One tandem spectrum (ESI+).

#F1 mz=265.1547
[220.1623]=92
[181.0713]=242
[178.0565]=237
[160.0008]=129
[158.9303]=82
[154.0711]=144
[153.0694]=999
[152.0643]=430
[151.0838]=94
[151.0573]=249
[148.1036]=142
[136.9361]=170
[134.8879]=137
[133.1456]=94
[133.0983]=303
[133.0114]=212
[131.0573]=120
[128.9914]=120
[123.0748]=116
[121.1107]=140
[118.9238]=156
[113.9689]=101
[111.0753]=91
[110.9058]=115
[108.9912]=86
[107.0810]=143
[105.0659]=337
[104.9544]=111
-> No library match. No confident formula. Small ions: 133.1456 C5H17N4+, 107.0810 C3H11N2O2+. Eluted at 25.4 min.

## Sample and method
Listed for the study as a whole: rat, mouse
MS platform: 6530 QTOF/MS
Preparation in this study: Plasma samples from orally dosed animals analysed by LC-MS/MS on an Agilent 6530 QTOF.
Time: 4 h
Material: plasma
Dataset: sildenafil oral dosing in vivo data at rat, mouse
MassIVE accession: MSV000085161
